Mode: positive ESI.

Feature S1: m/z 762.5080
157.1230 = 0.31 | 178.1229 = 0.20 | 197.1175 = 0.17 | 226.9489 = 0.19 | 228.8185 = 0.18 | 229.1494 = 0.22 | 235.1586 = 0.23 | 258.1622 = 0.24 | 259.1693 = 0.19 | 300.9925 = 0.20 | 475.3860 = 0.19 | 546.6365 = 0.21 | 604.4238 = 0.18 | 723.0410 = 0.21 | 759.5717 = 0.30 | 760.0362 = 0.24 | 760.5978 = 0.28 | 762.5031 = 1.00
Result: Best ion formula, uncertain: C43H73NO8P+. The call may need more than this one scan. Retention time: 11.1 min.

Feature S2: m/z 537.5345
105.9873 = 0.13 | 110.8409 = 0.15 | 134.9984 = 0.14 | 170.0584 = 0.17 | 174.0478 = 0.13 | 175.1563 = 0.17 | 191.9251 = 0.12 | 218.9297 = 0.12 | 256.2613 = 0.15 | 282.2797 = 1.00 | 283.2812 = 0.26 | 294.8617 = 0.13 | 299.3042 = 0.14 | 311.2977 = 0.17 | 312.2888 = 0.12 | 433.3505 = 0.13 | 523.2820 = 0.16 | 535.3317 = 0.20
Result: Best ion formula, uncertain: C34H69N2O2+. Much of the strong signal is not assigned to this ion. Retention time: 11.1 min.

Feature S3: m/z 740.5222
120.9671 = 0.36 [C2H2O4P+] | 149.0618 = 0.24 | 164.0085 = 0.96 [C2H8NNaO4P+] | 218.1536 = 0.24 [C14H20NO+] | 288.1243 = 0.35 | 290.1502 = 0.22 | 308.1487 = 1.00 [C16H22NO5+] | 309.1591 = 0.37 | 326.1521 = 0.33 | 326.8289 = 0.25 | 363.1828 = 0.22 | 570.9730 = 0.24 | 630.4299 = 0.23 | 632.4036 = 0.24 | 697.4846 = 0.28 | 736.4656 = 0.24 | 737.4764 = 0.28 | 740.5185 = 0.46 [precursor]
Result: A weak lead: PE 34:1, C39H76NO8P, [M+Na]+. A better scan would help confirm this. Estimated probability 0.58. Retention time: 11.2 min.

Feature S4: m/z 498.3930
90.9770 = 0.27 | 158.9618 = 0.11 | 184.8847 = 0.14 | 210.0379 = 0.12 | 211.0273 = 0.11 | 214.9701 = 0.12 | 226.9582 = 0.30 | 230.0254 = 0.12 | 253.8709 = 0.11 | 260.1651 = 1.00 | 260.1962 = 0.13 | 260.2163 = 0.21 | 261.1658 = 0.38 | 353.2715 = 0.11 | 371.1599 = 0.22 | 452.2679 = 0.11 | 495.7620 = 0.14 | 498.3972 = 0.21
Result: Best ion formula, uncertain: C32H52NO3+. Much of the strong signal is not assigned to this ion. Retention time: 11.5 min.

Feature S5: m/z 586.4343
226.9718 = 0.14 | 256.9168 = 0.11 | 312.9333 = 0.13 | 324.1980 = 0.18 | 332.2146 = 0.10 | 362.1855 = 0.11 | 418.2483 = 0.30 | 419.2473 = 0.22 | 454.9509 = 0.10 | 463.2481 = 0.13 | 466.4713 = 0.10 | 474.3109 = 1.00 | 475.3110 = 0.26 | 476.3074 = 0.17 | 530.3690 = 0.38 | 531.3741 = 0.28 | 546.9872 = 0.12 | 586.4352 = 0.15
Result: Best ion formula, uncertain: C38H56N3O2+. A better scan would help confirm this. Retention time: 11.8 min.

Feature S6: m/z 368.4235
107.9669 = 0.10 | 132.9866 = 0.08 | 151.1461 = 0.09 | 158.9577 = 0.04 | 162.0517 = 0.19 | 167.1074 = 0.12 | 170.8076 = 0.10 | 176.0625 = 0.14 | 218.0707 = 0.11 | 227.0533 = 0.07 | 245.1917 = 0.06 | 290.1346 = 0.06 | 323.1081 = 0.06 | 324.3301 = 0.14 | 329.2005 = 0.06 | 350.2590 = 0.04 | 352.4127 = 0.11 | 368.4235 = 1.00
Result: Best ion formula, uncertain: C25H54N+. A better scan would help confirm this. Retention time: 12.5 min.

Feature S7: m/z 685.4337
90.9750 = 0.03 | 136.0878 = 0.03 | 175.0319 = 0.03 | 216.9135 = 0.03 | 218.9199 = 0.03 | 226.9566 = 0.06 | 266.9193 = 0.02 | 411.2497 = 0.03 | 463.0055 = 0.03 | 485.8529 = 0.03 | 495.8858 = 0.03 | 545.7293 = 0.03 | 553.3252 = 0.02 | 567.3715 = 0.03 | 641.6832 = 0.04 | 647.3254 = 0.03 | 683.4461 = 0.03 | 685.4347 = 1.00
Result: Ion formula C42H63NaO4P+; adduct and structure open. Another ion of the same compound would help confirm this. Retention time: 12.9 min.

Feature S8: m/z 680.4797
210.1189 = 0.10 | 330.9924 = 0.08 | 457.8449 = 0.08 | 495.2635 = 0.40 [C30H40O4P+] | 496.2736 = 0.14 | 537.3932 = 0.09 | 551.3283 = 1.00 [C34H48O4P+] | 552.3325 = 0.15 | 554.5519 = 0.08 | 607.3908 = 0.51 [C38H56O4P+ (loss of C4H11N)] | 608.3922 = 0.31 | 609.4561 = 0.08 | 663.4492 = 0.47 [C42H64O4P+ (loss of NH3)] | 664.4456 = 0.26 [C41H63NO4P+ (loss of CH4)] | 665.5342 = 0.11 | 677.4055 = 0.33 | 678.4161 = 0.11 | 678.5541 = 0.09
Result: Best ion formula, uncertain: C42H67NO4P+. Estimated probability 0.60. Retention time: 12.9 min.

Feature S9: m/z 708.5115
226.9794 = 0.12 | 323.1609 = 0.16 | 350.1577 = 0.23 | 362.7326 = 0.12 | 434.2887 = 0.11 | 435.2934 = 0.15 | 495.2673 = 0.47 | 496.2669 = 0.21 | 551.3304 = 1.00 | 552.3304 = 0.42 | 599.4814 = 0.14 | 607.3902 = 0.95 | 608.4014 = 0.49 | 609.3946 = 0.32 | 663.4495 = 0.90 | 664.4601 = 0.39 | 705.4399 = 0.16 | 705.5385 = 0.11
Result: Precursor loses C2H7N to 663.4495. Tentative formulas, best first: C37H75NO9P+ (score 0.11, explains 87%). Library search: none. Retention time: 12.9 min.

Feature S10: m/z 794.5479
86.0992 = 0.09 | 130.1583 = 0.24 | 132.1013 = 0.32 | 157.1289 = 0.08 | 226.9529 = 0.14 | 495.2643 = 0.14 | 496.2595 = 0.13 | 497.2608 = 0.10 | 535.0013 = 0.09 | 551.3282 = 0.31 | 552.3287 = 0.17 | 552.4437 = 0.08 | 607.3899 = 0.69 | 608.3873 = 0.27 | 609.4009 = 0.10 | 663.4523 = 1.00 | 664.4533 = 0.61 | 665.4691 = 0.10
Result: Low-mass fragments fit 130.1583 C8H20N+. No formula scored well. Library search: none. Retention time: 13.0 min.

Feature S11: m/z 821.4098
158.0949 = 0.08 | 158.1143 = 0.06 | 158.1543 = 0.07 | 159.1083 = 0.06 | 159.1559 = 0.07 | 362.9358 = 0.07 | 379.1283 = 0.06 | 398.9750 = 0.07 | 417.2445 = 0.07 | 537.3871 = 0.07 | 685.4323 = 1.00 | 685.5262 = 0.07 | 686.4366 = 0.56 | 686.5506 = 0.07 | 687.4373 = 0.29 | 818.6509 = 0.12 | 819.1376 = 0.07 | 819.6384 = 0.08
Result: Low-mass fragments fit 158.1543 C9H20NO+. No formula scored well. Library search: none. Retention time: 13.0 min.

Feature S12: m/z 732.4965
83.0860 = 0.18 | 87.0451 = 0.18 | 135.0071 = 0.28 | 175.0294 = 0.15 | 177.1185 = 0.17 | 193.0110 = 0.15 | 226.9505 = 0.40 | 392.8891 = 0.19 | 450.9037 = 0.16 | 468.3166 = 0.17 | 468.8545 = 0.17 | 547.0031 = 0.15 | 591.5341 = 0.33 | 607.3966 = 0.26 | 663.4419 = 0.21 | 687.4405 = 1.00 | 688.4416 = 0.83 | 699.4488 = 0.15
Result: Precursor loses C2H7N to 687.4405. Low-mass fragments fit 87.0451 C4H7O2+, 83.0860 C6H11+. No formula scored well. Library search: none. Retention time: 13.1 min.

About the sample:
Organism listed for the study: Homo sapiens
MS platform: maXis
Study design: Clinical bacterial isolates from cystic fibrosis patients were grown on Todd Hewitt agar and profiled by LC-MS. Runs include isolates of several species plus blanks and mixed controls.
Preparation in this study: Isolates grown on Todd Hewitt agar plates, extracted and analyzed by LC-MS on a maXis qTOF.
Medium: Todd Hewitt agar
Material: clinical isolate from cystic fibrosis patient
Title: CF Strains Todd Hewitt Agar
Accession: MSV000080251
